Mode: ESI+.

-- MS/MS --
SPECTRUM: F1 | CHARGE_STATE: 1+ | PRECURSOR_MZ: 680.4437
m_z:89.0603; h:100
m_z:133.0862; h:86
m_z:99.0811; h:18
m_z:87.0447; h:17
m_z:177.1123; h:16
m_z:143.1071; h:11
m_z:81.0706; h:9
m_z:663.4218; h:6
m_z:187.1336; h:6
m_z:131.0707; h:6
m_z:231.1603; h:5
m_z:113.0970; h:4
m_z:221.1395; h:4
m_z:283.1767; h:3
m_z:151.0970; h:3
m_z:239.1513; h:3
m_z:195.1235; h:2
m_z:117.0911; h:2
[M+NH4]+ of C30H62O15; a weak lead is OCCOCCOCCOCCOCCOCCOCCCCOCCOCCOCCOCCOCCOCCOCCO or something close to it. Class: Organooxygen compounds. RT = 220 s.
Possible structures for C30H62O15 [M+NH4]+ (probability): CCOCCOCCOCCOCCOCCOCCOCCOCCOCCOCCOCCOCCOCCOCCO (30%); OCCOCCOCCOCCOCCOCCOCCCCOCCOCCOCCOCCOCCOCCOCCO (17%); other (53%)
Fragment ions: m/z 81.0706 C6H9+; m/z 87.0447 C4H7O2+; m/z 89.0603 C4H9O2+; m/z 99.0811 C6H11O+; m/z 113.0970 C7H13O+; m/z 131.0707 C6H11O3+; m/z 133.0862 C6H13O3+; m/z 143.1071 C8H15O2+; m/z 177.1123 C8H17O4+; m/z 187.1336 C10H19O3+; m/z 231.1603 C12H23O4+; m/z 663.4218 C30H63O15+ (loss of NH3)

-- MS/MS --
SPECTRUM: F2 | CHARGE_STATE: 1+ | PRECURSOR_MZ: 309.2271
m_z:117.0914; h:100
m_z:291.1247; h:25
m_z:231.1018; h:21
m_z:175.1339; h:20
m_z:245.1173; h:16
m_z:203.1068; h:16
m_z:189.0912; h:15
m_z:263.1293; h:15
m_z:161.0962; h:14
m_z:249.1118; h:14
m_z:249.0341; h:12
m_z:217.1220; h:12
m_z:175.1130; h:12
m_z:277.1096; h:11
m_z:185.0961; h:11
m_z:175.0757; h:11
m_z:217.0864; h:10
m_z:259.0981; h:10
[M+H]+ of C15H32O6; a weak lead is PPG (5), CC(O)COC(C)COC(C)COC(C)COC(C)CO or something close to it. Some main peaks are unassigned, so the spectrum may be mixed. RT = 222 s

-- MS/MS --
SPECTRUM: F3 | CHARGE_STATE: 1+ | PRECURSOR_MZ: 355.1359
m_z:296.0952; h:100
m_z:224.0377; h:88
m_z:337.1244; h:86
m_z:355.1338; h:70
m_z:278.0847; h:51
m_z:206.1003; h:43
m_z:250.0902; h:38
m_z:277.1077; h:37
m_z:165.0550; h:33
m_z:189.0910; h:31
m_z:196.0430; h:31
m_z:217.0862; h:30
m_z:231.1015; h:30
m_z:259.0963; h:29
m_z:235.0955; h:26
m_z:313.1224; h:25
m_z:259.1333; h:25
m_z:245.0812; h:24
Reads as calcium adduct ion (CaC15H27N2O3S+). RT = 222 s

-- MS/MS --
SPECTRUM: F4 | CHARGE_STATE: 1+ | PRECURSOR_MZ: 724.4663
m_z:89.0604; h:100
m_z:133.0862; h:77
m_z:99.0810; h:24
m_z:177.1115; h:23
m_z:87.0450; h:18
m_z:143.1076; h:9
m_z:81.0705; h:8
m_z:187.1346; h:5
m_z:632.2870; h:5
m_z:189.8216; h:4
Ion C32H70NO16+, likely [M+NH4]+ of C32H66O16; structure open. Class: Organooxygen compounds. RT = 222 s.
Fragment ions: m/z 81.0705 C6H9+; m/z 87.0450 C4H7O2+; m/z 89.0604 C4H9O2+; m/z 99.0810 C6H11O+; m/z 133.0862 C6H13O3+; m/z 143.1076 C8H15O2+; m/z 187.1346 C10H19O3+

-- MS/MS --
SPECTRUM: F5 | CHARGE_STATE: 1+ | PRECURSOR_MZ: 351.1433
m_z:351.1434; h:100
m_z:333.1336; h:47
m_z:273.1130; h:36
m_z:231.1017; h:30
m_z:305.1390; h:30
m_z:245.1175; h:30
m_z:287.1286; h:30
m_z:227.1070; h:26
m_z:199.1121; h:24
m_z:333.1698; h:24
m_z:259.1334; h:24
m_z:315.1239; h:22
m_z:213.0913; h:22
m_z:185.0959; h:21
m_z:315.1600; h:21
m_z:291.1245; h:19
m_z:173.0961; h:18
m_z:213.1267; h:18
Ion C18H23O7+, likely [M+H]+ of C18H22O7; structure open. RT = 223 s.
Fragment ions: m/z 173.0961 C12H13O+; m/z 185.0959 C13H13O+; m/z 199.1121 C14H15O+; m/z 213.0913 C14H13O2+; m/z 227.1070 C15H15O2+; m/z 231.1017 C14H15O3+; m/z 245.1175 C15H17O3+; m/z 259.1334 C16H19O3+ (loss of C2H4O4); m/z 273.1130 C16H17O4+ (loss of C2H6O3); m/z 287.1286 C17H19O4+ (loss of CH2O2 + H2O); m/z 291.1245 C16H19O5+ (loss of C2H4O2); m/z 305.1390 C17H21O5+ (loss of CH2O2); m/z 315.1239 C18H19O5+ (loss of 2 H2O); m/z 333.1336 C18H21O6+ (loss of H2O); m/z 351.1434 precursor

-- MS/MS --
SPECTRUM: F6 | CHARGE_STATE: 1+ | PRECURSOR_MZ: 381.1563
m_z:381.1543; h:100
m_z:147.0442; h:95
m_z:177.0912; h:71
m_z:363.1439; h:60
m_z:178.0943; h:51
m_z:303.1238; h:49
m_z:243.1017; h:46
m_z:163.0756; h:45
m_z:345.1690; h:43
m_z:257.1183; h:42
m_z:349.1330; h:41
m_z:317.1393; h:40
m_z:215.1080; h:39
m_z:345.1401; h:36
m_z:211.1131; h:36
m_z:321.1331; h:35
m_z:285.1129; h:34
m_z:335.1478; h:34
Best ion formula, uncertain: C19H25O8+. RT = 223 s.
Fragment ions: m/z 147.0442 C9H7O2+; m/z 163.0756 C10H11O2+; m/z 177.0912 C11H13O2+; m/z 211.1131 C15H15O+; m/z 215.1080 C14H15O2+; m/z 243.1017 C15H15O3+; m/z 257.1183 C16H17O3+; m/z 285.1129 C17H17O4+ (loss of C2H8O4); m/z 303.1238 C17H19O5+ (loss of C2H6O3); m/z 317.1393 C18H21O5+ (loss of CH2O2 + H2O); m/z 321.1331 C17H21O6+ (loss of C2H4O2); m/z 363.1439 C19H23O7+ (loss of H2O); m/z 381.1543 precursor

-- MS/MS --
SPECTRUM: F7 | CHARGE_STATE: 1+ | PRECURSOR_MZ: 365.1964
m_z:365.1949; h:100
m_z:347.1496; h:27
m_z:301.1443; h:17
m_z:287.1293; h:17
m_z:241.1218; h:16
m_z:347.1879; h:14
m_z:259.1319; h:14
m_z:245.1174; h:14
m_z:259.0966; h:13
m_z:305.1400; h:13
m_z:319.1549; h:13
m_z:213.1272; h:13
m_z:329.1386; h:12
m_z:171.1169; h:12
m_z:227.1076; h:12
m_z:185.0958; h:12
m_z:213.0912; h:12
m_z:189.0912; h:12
Composition C20H29O6+; not identified further. RT = 224 s.
Fragment ions: m/z 171.1169 C13H15+; m/z 185.0958 C13H13O+; m/z 189.0912 C12H13O2+; m/z 213.1272 C15H17O+; m/z 245.1174 C15H17O3+; m/z 287.1293 C17H19O4+ (loss of C3H10O2); m/z 301.1443 C18H21O4+ (loss of C2H8O2); m/z 305.1400 C17H21O5+ (loss of C3H8O); m/z 319.1549 C18H23O5+ (loss of C2H6O); m/z 347.1879 C20H27O5+ (loss of H2O); m/z 365.1949 precursor

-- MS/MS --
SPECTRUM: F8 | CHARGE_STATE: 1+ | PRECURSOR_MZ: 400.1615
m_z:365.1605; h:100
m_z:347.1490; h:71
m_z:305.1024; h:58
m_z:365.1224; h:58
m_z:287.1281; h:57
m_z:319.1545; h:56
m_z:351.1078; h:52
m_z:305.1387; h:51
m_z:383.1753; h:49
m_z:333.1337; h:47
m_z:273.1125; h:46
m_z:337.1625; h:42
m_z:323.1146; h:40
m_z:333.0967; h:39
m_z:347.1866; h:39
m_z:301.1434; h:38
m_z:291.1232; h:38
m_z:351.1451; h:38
Ion C18H26NO9+, likely [M+NH4]+ of C18H22O9; structure open. RT = 229 s.
Fragment ions: m/z 273.1125 C16H17O4+; m/z 287.1281 C17H19O4+; m/z 291.1232 C16H19O5+; m/z 305.1024 C16H17O6+ (loss of C2H9NO3); m/z 305.1387 C17H21O5+ (loss of CH5NO4); m/z 323.1146 C16H19O7+ (loss of C2H7NO2); m/z 333.0967 C17H17O7+ (loss of CH9NO2); m/z 351.1078 C17H19O8+ (loss of CH7NO); m/z 365.1224 C18H21O8+ (loss of H2O + NH3)

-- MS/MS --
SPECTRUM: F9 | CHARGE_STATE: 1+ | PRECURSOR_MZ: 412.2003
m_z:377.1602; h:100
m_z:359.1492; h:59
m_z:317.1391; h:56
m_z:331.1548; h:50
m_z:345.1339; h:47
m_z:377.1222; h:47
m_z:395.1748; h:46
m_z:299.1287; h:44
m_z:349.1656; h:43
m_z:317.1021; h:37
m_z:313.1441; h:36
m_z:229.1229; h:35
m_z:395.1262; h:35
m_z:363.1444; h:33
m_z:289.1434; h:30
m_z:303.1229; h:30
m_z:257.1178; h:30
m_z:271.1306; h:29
Neutral losses: NH3 to 395.1748. Formula: undetermined. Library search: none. RT = 230 s

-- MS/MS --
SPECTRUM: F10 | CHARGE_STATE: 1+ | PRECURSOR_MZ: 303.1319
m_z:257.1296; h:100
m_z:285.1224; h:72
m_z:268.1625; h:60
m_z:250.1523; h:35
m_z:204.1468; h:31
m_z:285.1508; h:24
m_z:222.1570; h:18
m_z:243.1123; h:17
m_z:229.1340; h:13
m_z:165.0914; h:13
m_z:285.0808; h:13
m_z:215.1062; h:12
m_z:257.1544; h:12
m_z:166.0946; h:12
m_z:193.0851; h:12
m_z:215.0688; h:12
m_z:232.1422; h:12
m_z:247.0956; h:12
Neutral losses: H2O to 285.1224, C2H4O2 to 243.1123. Formula: undetermined. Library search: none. RT = 230 s

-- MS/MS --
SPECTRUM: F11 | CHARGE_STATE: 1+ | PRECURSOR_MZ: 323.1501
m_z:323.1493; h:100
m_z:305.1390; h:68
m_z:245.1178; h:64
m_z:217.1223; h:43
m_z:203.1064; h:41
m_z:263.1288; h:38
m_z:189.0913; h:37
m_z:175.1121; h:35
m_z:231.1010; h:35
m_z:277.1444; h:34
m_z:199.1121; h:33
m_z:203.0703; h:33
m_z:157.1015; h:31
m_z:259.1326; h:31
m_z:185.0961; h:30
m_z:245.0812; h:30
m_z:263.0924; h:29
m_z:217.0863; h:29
Ion C17H23O6+, likely [M+H]+ of C17H22O6; structure open. RT = 231 s.
Fragment ions: m/z 157.1015 C12H13+; m/z 175.1121 C12H15O+; m/z 185.0961 C13H13O+; m/z 189.0913 C12H13O2+; m/z 199.1121 C14H15O+; m/z 203.0703 C12H11O3+; m/z 203.1064 C13H15O2+; m/z 217.0863 C13H13O3+; m/z 217.1223 C14H17O2+; m/z 231.1010 C14H15O3+ (loss of C3H8O3); m/z 245.0812 C14H13O4+ (loss of C3H10O2); m/z 245.1178 C15H17O3+ (loss of C2H6O3); m/z 259.1326 C16H19O3+ (loss of CH2O2 + H2O); m/z 263.0924 C14H15O5+ (loss of C3H8O); m/z 263.1288 C15H19O4+ (loss of C2H4O2); m/z 277.1444 C16H21O4+ (loss of CH2O2); m/z 305.1390 C17H21O5+ (loss of H2O); m/z 323.1493 precursor

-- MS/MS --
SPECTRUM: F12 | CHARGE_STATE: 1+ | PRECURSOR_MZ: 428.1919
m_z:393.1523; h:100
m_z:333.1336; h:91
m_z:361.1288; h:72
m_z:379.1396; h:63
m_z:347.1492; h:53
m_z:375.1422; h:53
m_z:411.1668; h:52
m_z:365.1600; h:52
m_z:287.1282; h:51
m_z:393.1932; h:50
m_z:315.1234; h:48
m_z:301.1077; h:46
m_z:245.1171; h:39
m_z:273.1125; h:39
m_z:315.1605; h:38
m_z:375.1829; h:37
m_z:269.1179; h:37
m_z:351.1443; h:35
Likely metal adduct ion. RT = 237 s

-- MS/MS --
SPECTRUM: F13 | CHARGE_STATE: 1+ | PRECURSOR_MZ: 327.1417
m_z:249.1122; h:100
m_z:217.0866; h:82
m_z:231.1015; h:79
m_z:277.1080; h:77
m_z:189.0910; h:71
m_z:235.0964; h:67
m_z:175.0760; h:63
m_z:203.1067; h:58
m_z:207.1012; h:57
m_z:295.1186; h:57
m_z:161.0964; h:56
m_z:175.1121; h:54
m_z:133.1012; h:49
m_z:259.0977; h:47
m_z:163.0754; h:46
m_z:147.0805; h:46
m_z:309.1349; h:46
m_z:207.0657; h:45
Ion C16H23O7+, likely [M+H]+ of C16H22O7; structure open. This scan alone may not settle the call. RT = 240 s.
Fragment ions: m/z 133.1012 C10H13+; m/z 147.0805 C10H11O+; m/z 161.0964 C11H13O+; m/z 163.0754 C10H11O2+; m/z 175.0760 C11H11O2+; m/z 175.1121 C12H15O+; m/z 189.0910 C12H13O2+; m/z 203.1067 C13H15O2+; m/z 207.0657 C11H11O4+; m/z 207.1012 C12H15O3+; m/z 217.0866 C13H13O3+; m/z 231.1015 C14H15O3+ (loss of C2H8O4); m/z 235.0964 C13H15O4+ (loss of C3H8O3); m/z 249.1122 C14H17O4+ (loss of C2H6O3); m/z 259.0977 C15H15O4+ (loss of CH8O3); m/z 277.1080 C15H17O5+ (loss of CH6O2); m/z 295.1186 C15H19O6+ (loss of CH4O); m/z 309.1349 C16H21O6+ (loss of H2O)

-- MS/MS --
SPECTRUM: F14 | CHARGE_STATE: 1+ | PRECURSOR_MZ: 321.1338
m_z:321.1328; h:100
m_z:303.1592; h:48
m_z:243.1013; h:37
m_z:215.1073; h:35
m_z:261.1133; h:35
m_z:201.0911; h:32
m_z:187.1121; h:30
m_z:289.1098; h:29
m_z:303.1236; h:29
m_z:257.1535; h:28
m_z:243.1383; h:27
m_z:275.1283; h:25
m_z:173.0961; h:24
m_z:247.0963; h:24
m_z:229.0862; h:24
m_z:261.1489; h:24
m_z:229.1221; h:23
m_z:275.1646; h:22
Ion C17H21O6+, likely [M+H]+ of C17H20O6; structure open. This scan alone may not settle the call. RT = 242 s.
Fragment ions: m/z 173.0961 C12H13O+; m/z 187.1121 C13H15O+; m/z 201.0911 C13H13O2+; m/z 215.1073 C14H15O2+; m/z 229.0862 C14H13O3+ (loss of C3H8O3); m/z 229.1221 C15H17O2+ (loss of C2H4O4); m/z 243.1013 C15H15O3+ (loss of C2H6O3); m/z 243.1383 C16H19O2+ (loss of CH2O4); m/z 247.0963 C14H15O4+ (loss of C3H6O2); m/z 261.1133 C15H17O4+ (loss of C2H4O2); m/z 275.1283 C16H19O4+ (loss of CH2O2); m/z 289.1098 C16H17O5+ (loss of CH4O); m/z 303.1236 C17H19O5+ (loss of H2O); m/z 321.1328 precursor

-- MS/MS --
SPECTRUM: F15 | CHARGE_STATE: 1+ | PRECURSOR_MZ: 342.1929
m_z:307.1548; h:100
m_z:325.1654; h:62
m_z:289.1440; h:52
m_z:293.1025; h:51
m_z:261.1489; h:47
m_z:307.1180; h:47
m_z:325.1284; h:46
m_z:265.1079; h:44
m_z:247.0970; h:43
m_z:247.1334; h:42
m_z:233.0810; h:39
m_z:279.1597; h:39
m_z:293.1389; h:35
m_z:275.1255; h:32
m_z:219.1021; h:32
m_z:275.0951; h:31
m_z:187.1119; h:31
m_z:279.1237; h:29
Best ion formula, uncertain: C17H28NO6+. RT = 249 s.
Fragment ions: m/z 187.1119 C13H15O+; m/z 247.0970 C14H15O4+ (loss of C3H13NO2); m/z 247.1334 C15H19O3+ (loss of C2H9NO3); m/z 261.1489 C16H21O3+ (loss of CH7NO3); m/z 265.1079 C14H17O5+ (loss of C3H11NO); m/z 279.1237 C15H19O5+ (loss of C2H9NO); m/z 279.1597 C16H23O4+ (loss of CH5NO2); m/z 289.1440 C17H21O4+ (loss of 2 H2O + NH3); m/z 293.1389 C16H21O5+ (loss of CH7NO); m/z 307.1548 C17H23O5+ (loss of H2O + NH3); m/z 325.1654 C17H25O6+ (loss of NH3)

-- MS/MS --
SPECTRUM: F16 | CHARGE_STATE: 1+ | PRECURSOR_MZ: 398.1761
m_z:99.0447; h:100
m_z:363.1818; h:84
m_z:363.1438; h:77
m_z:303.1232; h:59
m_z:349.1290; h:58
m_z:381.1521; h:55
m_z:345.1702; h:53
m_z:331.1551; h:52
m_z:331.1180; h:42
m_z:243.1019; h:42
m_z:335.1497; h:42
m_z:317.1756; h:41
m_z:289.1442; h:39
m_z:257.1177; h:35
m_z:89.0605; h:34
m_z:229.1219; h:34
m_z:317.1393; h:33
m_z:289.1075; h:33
Neutral losses: NH3 to 381.1521. Low-mass fragments fit 89.0605 C4H9O2+. Possible markers: 89.0605 (polyethylene glycol unit). Formula: undetermined. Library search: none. RT = 249 s

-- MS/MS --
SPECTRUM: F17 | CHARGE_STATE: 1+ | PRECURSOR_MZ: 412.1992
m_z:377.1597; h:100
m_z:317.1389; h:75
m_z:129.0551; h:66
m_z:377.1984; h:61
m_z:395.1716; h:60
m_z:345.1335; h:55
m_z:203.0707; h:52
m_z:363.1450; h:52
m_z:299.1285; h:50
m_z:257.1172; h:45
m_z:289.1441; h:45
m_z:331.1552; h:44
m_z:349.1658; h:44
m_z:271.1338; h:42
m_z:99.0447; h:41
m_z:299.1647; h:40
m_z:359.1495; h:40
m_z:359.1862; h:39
Ion C20H30NO8+, likely [M+NH4]+ of C20H26O8; structure open. This scan alone may not settle the call. RT = 250 s.
Fragment ions: m/z 99.0447 C5H7O2+; m/z 129.0551 C6H9O3+; m/z 203.0707 C12H11O3+; m/z 271.1338 C17H19O3+; m/z 289.1441 C17H21O4+; m/z 299.1285 C18H19O4+; m/z 299.1647 C19H23O3+; m/z 317.1389 C18H21O5+ (loss of C2H9NO3); m/z 331.1552 C19H23O5+ (loss of CH7NO3); m/z 345.1335 C19H21O6+ (loss of CH9NO2); m/z 349.1658 C19H25O6+ (loss of CH5NO2); m/z 359.1495 C20H23O6+ (loss of 2 H2O + NH3); m/z 363.1450 C19H23O7+ (loss of CH7NO); m/z 377.1597 C20H25O7+ (loss of H2O + NH3); m/z 395.1716 C20H27O8+ (loss of NH3)

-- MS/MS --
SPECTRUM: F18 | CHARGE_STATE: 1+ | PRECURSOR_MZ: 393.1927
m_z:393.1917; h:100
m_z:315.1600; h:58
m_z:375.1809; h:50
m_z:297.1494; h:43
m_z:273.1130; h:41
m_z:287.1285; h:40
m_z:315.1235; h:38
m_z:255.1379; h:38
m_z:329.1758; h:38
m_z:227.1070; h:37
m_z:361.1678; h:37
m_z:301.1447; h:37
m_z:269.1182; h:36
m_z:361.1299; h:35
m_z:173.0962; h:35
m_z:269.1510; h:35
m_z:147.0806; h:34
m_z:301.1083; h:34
Ion C21H29O7+, likely [M+H]+ of C21H28O7; structure open. RT = 251 s.
Fragment ions: m/z 147.0806 C10H11O+; m/z 173.0962 C12H13O+; m/z 227.1070 C15H15O2+; m/z 255.1379 C17H19O2+; m/z 273.1130 C16H17O4+; m/z 287.1285 C17H19O4+; m/z 297.1494 C19H21O3+ (loss of C2H8O4); m/z 301.1447 C18H21O4+ (loss of C3H8O3); m/z 315.1235 C18H19O5+ (loss of C3H10O2); m/z 315.1600 C19H23O4+ (loss of C2H6O3); m/z 329.1758 C20H25O4+ (loss of CH2O2 + H2O); m/z 361.1678 C20H25O6+ (loss of CH4O); m/z 375.1809 C21H27O6+ (loss of H2O); m/z 393.1917 precursor

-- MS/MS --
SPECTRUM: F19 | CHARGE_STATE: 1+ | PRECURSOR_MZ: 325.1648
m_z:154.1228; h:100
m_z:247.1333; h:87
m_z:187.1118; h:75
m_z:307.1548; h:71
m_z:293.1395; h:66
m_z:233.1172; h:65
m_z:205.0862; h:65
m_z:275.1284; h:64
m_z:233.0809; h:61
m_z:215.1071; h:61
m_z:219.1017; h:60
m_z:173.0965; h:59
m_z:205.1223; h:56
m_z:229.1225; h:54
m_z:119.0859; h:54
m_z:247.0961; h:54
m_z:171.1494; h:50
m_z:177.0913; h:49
Ion C17H25O6+, likely [M+H]+ of C17H24O6; structure open. This scan alone may not settle the call. RT = 251 s.
Fragment ions: m/z 119.0859 C9H11+; m/z 173.0965 C12H13O+; m/z 177.0913 C11H13O2+; m/z 187.1118 C13H15O+; m/z 205.0862 C12H13O3+; m/z 205.1223 C13H17O2+; m/z 215.1071 C14H15O2+; m/z 219.1017 C13H15O3+; m/z 229.1225 C15H17O2+ (loss of C2H8O4); m/z 233.1172 C14H17O3+ (loss of C3H8O3); m/z 247.0961 C14H15O4+ (loss of C3H10O2); m/z 247.1333 C15H19O3+ (loss of C2H6O3); m/z 275.1284 C16H19O4+ (loss of CH6O2); m/z 293.1395 C16H21O5+ (loss of CH4O); m/z 307.1548 C17H23O5+ (loss of H2O)

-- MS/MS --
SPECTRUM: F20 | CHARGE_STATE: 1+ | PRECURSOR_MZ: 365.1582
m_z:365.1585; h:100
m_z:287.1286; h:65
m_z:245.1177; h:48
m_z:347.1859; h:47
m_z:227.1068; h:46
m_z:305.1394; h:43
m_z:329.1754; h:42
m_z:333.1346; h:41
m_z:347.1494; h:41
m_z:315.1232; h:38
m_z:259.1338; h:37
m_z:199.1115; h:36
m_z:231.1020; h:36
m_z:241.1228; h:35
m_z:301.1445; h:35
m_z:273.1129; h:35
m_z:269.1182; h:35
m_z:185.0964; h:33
Ion C19H25O7+, likely [M+H]+ of C19H24O7; structure open. RT = 251 s.
Fragment ions: m/z 185.0964 C13H13O+; m/z 199.1115 C14H15O+; m/z 227.1068 C15H15O2+; m/z 231.1020 C14H15O3+; m/z 241.1228 C16H17O2+; m/z 245.1177 C15H17O3+; m/z 259.1338 C16H19O3+; m/z 269.1182 C17H17O3+ (loss of C2H8O4); m/z 273.1129 C16H17O4+ (loss of C3H8O3); m/z 287.1286 C17H19O4+ (loss of C2H6O3); m/z 301.1445 C18H21O4+ (loss of CH2O2 + H2O); m/z 305.1394 C17H21O5+ (loss of C2H4O2); m/z 315.1232 C18H19O5+ (loss of CH6O2); m/z 333.1346 C18H21O6+ (loss of CH4O); m/z 347.1494 C19H23O6+ (loss of H2O); m/z 365.1585 precursor

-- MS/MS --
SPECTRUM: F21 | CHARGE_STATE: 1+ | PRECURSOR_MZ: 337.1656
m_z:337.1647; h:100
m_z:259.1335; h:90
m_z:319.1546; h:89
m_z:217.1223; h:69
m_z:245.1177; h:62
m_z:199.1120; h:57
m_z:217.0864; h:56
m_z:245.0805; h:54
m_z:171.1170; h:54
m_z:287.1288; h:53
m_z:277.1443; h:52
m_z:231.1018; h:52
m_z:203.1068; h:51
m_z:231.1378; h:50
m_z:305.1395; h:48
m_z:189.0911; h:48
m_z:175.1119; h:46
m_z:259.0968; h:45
Ion C18H25O6+, likely [M+H]+ of C18H24O6; structure open. RT = 252 s.
Fragment ions: m/z 171.1170 C13H15+; m/z 175.1119 C12H15O+; m/z 189.0911 C12H13O2+; m/z 199.1120 C14H15O+; m/z 203.1068 C13H15O2+; m/z 217.0864 C13H13O3+; m/z 217.1223 C14H17O2+; m/z 231.1018 C14H15O3+; m/z 231.1378 C15H19O2+; m/z 245.1177 C15H17O3+ (loss of C3H8O3); m/z 259.0968 C15H15O4+ (loss of C3H10O2); m/z 259.1335 C16H19O3+ (loss of C2H6O3); m/z 277.1443 C16H21O4+ (loss of C2H4O2); m/z 287.1288 C17H19O4+ (loss of CH6O2); m/z 305.1395 C17H21O5+ (loss of CH4O); m/z 319.1546 C18H23O5+ (loss of H2O); m/z 337.1647 precursor

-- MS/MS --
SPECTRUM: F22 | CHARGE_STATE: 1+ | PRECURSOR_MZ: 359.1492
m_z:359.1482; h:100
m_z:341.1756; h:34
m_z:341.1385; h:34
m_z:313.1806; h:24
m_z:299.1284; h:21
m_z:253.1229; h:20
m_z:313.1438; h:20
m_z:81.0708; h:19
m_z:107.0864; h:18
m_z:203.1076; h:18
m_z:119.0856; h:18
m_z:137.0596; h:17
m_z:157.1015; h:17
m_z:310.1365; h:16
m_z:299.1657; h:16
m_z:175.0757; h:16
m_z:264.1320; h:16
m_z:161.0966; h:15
Composition C20H23O6+; not identified further. RT = 252 s.
Possible structures for C20H22O6 [M+H]+ (probability): Columbin, CC12CC(c3ccoc3)OC(=O)C1CCC1(C)C2C2C=CC1(O)C(=O)O2 (15%); other (85%)
Fragment ions: m/z 81.0708 C6H9+; m/z 107.0864 C8H11+; m/z 119.0856 C9H11+; m/z 137.0596 C8H9O2+; m/z 157.1015 C12H13+; m/z 161.0966 C11H13O+; m/z 175.0757 C11H11O2+; m/z 203.1076 C13H15O2+; m/z 253.1229 C17H17O2+; m/z 299.1284 C18H19O4+ (loss of C2H4O2); m/z 313.1438 C19H21O4+ (loss of CH2O2); m/z 341.1385 C20H21O5+ (loss of H2O); m/z 359.1482 precursor

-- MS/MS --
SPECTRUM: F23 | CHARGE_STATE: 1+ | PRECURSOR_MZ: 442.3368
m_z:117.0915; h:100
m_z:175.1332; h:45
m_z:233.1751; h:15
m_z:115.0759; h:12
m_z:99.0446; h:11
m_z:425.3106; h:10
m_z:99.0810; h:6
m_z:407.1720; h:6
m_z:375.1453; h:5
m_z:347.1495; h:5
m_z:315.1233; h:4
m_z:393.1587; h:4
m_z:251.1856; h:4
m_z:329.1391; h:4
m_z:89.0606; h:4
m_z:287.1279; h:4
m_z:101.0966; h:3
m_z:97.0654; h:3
Tentatively PPG (7), CC(O)COC(C)COC(C)COC(C)COC(C)COC(C)COC(C)CO (C21H44O8, [M+NH4]+). Class: Organooxygen compounds. RT = 255 s.
Possible structures for C21H44O8 [M+NH4]+ (probability): PPG (7), CC(O)COC(C)COC(C)COC(C)COC(C)COC(C)COC(C)CO (65%); CC(O)COCC(C)OCC(C)OCC(C)OCC(C)OCC(C)OCC(C)O (4%); other (31%)
Fragment ions: m/z 99.0446 C5H7O2+; m/z 99.0810 C6H11O+; m/z 115.0759 C6H11O2+; m/z 117.0915 C6H13O2+; m/z 175.1332 C9H19O3+; m/z 233.1751 C12H25O4+; m/z 251.1856 C12H27O5+; m/z 425.3106 C21H45O8+ (loss of NH3)

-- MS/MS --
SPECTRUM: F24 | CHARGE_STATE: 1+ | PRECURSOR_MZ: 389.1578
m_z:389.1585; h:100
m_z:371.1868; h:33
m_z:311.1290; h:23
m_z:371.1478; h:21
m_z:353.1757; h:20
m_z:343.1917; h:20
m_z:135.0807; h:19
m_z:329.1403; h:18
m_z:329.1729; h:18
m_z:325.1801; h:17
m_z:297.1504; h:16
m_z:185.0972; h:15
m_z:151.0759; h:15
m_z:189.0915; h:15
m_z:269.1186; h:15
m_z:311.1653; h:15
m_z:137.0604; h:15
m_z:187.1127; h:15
Best ion formula, uncertain: C19H26NaO7+. This scan alone may not settle the call. RT = 255 s.
Fragment ions: m/z 135.0807 C9H11O+; m/z 137.0604 C8H9O2+; m/z 151.0759 C9H11O2+; m/z 185.0972 C13H13O+; m/z 187.1127 C13H15O+; m/z 189.0915 C12H13O2+; m/z 269.1186 C17H17O3+; m/z 297.1504 C19H21O3+ (loss of H5NaO4); m/z 311.1653 C18H24NaO3+ (loss of CH2O4); m/z 329.1403 C19H21O5+ (loss of H5NaO2); m/z 371.1478 C19H24NaO6+ (loss of H2O); m/z 389.1585 precursor

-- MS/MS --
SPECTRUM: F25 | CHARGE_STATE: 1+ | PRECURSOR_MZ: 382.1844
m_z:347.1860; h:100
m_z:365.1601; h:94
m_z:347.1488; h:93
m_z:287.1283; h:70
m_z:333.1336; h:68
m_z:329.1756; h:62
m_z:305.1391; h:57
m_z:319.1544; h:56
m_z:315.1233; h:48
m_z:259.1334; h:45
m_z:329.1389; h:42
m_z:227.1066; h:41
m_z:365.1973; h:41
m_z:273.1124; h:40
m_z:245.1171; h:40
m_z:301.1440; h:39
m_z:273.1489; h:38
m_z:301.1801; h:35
Ion C19H28NO7+, likely [M+NH4]+ of C19H24O7; structure open. This scan alone may not settle the call. RT = 256 s.
Fragment ions: m/z 245.1171 C15H17O3+; m/z 259.1334 C16H19O3+; m/z 273.1124 C16H17O4+; m/z 273.1489 C17H21O3+; m/z 287.1283 C17H19O4+ (loss of C2H9NO3); m/z 301.1440 C18H21O4+ (loss of CH7NO3); m/z 305.1391 C17H21O5+ (loss of C2H7NO2); m/z 315.1233 C18H19O5+ (loss of CH9NO2); m/z 319.1544 C18H23O5+ (loss of CH5NO2); m/z 329.1389 C19H21O5+ (loss of 2 H2O + NH3); m/z 333.1336 C18H21O6+ (loss of CH7NO); m/z 347.1488 C19H23O6+ (loss of H2O + NH3); m/z 365.1601 C19H25O7+ (loss of NH3)

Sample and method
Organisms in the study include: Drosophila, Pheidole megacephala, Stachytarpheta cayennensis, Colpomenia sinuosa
MS platform: Q Exactive
Method: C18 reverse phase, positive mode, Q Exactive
Latitude and longitude as deposited: 21.63 N, 158.05 W
Material: seawater dissolved organic matter
Extract: methanol (100%)
Study: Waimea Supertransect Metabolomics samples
